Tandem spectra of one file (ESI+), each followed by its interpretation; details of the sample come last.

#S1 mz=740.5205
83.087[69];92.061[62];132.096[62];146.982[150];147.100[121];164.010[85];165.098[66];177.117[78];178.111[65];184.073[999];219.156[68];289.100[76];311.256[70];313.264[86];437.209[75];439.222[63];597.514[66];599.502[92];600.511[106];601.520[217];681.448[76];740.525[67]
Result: Best ion formula, uncertain: C41H75NO8P+. Class: Glycerophospholipids. Eluted at 9.2 min.
Peak formulas, by exact mass: 740.525: C41H75NO8P+ precursor | 681.448: C38H66O8P+ loss of C3H9N | 601.520: C39H69O4+ | 600.511: C35H71NO4P+ | 599.502: C39H67O4+ | 311.256: C19H35O3+ | 164.010: C4H7NO4P+

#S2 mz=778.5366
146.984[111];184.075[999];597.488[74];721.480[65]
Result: C44H77NO8P+; most likely C44H76NO8P as [M+H]+. No structure assigned. Class: Glycerophospholipids. Eluted at 9.6 min.
Peak formulas, by exact mass: 721.480: C41H70O8P+ loss of C3H7N | 146.984: C4H4O4P+

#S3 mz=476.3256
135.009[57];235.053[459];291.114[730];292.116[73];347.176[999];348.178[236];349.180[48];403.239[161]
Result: Tentatively bis(2,4-ditert-butylphenyl) hydrogen phosphite, CC(C)(C)c1ccc(OP(O)Oc2ccc(C(C)(C)C)cc2C(C)(C)C)c(C(C)(C)C)c1 (C28H43O3P, [M+NH4]+). Class: Benzene and substituted derivatives. Eluted at 9.6 min.
Structure candidates for C28H43O3P [M+NH4]+, most likely first: bis(2,4-ditert-butylphenyl) hydrogen phosphite, CC(C)(C)c1ccc(OP(O)Oc2ccc(C(C)(C)C)cc2C(C)(C)C)c(C(C)(C)C)c1, p=0.57 | other, p=0.43
Peak formulas, by exact mass: 403.239: C24H36O3P+ loss of C4H11N | 347.176: C20H28O3P+ | 291.114: C16H20O3P+

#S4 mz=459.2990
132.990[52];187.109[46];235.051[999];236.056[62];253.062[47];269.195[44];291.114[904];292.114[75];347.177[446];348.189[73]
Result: C28H44O3P+; most likely C28H43O3P as [M+H]+. No structure assigned. Eluted at 9.7 min.
Structure candidates for C28H43O3P [M+H]+, most likely first: bis(2,4-ditert-butylphenyl) hydrogen phosphite, CC(C)(C)c1ccc(OP(O)Oc2ccc(C(C)(C)C)cc2C(C)(C)C)c(C(C)(C)C)c1, p=0.49 | bis(3,5-ditert-butylphenyl) hydrogen phosphite, CC(C)(C)c1cc(OP(O)Oc2cc(C(C)(C)C)cc(C(C)(C)C)c2)cc(C(C)(C)C)c1, p=0.03 | bis(3,4-ditert-butylphenyl) hydrogen phosphite, CC(C)(C)c1ccc(OP(O)Oc2ccc(C(C)(C)C)c(C(C)(C)C)c2)cc1C(C)(C)C, p=0.03 | other, p=0.45
Peak formulas, by exact mass: 347.177: C20H28O3P+ | 291.114: C16H20O3P+ | 235.051: C12H12O3P+

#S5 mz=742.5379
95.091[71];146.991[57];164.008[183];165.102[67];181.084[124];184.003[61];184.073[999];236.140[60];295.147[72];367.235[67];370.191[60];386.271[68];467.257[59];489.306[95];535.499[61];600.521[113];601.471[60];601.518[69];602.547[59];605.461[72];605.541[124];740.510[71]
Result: Best ion formula, uncertain: C41H77NO8P+. A better scan would help confirm this. Eluted at 9.8 min.
Peak formulas, by exact mass: 605.461: C40H61O4+ | 601.518: C39H69O4+ | 386.271: C24H36NO3+ | 236.140: C10H23NO3P+

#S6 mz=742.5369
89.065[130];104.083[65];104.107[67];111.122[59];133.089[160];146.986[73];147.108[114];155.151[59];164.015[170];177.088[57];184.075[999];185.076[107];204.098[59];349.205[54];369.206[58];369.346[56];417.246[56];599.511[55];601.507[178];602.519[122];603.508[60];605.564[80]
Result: C41H77NO8P+; most likely C41H76NO8P as [M+H]+. No structure assigned. Class: Glycerophospholipids. Eluted at 9.8 min.
Peak formulas, by exact mass: 133.089: C9H11N+• | 104.107: C5H14NO+

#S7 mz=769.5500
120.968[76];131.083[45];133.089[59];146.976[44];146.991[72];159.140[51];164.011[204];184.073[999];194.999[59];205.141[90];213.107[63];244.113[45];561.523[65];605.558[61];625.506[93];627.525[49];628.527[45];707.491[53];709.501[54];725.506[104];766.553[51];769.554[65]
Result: A weak lead: PC 34:5, C42H74NO8P, [M+NH4]+. A better scan would help confirm this. Eluted at 9.8 min.
Peak formulas, by exact mass: 769.554: C42H78N2O8P+ precursor | 725.506: C40H72NO8P+• | 244.113: C18H14N+ | 164.011: C4H7NO4P+ | 120.968: C2H2O4P+

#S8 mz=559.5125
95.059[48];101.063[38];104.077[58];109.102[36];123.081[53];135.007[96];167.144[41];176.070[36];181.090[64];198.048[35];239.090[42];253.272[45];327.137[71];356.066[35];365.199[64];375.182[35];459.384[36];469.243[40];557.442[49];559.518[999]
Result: Ion formula C34H68N2NaO2+; adduct and structure open. Another ion of the same compound would help confirm this. Eluted at 10.0 min.

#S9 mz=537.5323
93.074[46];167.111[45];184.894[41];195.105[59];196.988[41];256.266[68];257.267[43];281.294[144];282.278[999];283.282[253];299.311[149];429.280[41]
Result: [M+H]+ of C34H68N2O2; a weak lead is N-[2-(hexadecanoylamino)ethyl]hexadecanamide, CCCCCCCCCCCCCCCC(=O)NCCNC(=O)CCCCCCCCCCCCCCC or something close to it. Class: Fatty Acyls. A better scan would help confirm this. Eluted at 10.0 min.
Structure candidates for C34H68N2O2 [M+H]+, most likely first: N-[2-(hexadecanoylamino)ethyl]hexadecanamide, CCCCCCCCCCCCCCCC(=O)NCCNC(=O)CCCCCCCCCCCCCCC, p=0.59 | other, p=0.41
Peak formulas, by exact mass: 282.278: C18H36NO+ | 281.294: C18H37N2+

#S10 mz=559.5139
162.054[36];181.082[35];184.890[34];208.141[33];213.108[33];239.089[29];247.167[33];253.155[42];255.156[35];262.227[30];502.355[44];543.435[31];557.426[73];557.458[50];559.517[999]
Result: Ion formula C34H68N2NaO2+; adduct and structure open. Another ion of the same compound would help confirm this. Eluted at 10.0 min.

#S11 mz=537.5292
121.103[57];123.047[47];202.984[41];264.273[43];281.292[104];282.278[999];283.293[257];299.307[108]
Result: [M+H]+ of C34H68N2O2; a weak lead is N-[2-(hexadecanoylamino)ethyl]hexadecanamide, CCCCCCCCCCCCCCCC(=O)NCCNC(=O)CCCCCCCCCCCCCCC or something close to it. Class: Fatty Acyls. A better scan would help confirm this. Eluted at 10.0 min.
Structure candidates for C34H68N2O2 [M+H]+, most likely first: N-[2-(hexadecanoylamino)ethyl]hexadecanamide, CCCCCCCCCCCCCCCC(=O)NCCNC(=O)CCCCCCCCCCCCCCC, p=0.52 | other, p=0.48
Peak formulas, by exact mass: 299.307: C18H39N2O+ | 282.278: C18H36NO+ | 121.103: C9H13+

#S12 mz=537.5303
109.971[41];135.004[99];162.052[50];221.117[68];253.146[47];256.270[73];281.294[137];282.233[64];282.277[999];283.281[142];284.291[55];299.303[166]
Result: Best ion formula, uncertain: C34H69N2O2+. A better scan would help confirm this. Eluted at 10.5 min.
Structure candidates for C34H68N2O2 [M+H]+, most likely first: N-[2-(hexadecanoylamino)ethyl]hexadecanamide, CCCCCCCCCCCCCCCC(=O)NCCNC(=O)CCCCCCCCCCCCCCC, p=0.24 | other, p=0.76
Peak formulas, by exact mass: 282.277: C18H36NO+ | 281.294: C18H37N2+

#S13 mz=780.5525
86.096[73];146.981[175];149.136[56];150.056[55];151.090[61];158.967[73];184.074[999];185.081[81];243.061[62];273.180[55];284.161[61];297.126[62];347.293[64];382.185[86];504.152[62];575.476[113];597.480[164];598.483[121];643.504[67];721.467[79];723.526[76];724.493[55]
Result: C44H79NO8P+; most likely C44H78NO8P as [M+H]+. No structure assigned. Class: Glycerophospholipids. Eluted at 11.5 min.
Peak formulas, by exact mass: 724.493: C40H71NO8P+ loss of C4H8 | 643.504: C37H72O6P+ | 347.293: C23H39O2+ | 284.161: C11H27NO5P+ | 185.081: C9H13O4+ | 150.056: C8H8NO2+ | 86.096: C5H12N+

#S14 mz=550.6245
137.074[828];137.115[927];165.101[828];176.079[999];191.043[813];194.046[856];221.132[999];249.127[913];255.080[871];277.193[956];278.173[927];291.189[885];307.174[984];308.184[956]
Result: Best ion formula, uncertain: C38H80N+. Eluted at 11.8 min.

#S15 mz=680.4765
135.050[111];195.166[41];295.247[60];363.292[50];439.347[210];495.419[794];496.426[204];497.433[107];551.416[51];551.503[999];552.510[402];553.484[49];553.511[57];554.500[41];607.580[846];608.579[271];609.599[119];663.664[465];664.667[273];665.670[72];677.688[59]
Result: Best ion formula, uncertain: C42H67NO4P+. A better scan would help confirm this. Eluted at 12.0 min.

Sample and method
Species: Mus musculus
Mass spectrometer: maXis 4G
Sample metadata: material: esophagus; extract: methanol-water (7:3); treatment: taurocholic acid gavage
Project: Bile acids gavage experiment
Keywords: bile acids, mice
